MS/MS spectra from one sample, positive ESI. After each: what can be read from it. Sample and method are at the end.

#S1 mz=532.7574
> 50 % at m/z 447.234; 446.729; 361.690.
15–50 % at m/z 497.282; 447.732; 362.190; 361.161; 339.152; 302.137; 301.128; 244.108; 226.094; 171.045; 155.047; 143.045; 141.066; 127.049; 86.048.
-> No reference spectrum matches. No formula scored well. Low-mass fragments fit 143.045 C5H7N2O3+. Retention 2.2 min.

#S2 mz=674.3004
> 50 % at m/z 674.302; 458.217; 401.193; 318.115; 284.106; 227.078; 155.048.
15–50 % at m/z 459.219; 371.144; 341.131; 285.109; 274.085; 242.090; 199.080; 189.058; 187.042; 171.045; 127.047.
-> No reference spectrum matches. No formula scored well. Retention 2.3 min.

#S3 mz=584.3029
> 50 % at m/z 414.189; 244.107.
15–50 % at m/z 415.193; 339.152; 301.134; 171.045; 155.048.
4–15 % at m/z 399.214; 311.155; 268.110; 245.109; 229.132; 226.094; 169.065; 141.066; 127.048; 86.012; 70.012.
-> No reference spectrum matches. No formula scored well. Retention 2.4 min.

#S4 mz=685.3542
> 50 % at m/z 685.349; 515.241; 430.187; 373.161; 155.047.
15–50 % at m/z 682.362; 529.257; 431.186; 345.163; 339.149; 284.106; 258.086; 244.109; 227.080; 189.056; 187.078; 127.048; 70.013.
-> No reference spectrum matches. No formula scored well. Retention 2.5 min.

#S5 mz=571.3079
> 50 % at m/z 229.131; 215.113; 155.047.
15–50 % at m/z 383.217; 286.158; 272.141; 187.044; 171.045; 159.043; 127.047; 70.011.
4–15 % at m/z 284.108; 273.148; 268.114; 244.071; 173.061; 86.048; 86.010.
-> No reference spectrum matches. No formula scored well. Retention 2.8 min.

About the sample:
Mass spectrometer: impact HD
Setting: growth temperature 28 C
Run type: medium control
Medium: DSMZ medium 514
Extract: water
Study: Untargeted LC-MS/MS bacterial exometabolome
Keywords: Natural products
Repository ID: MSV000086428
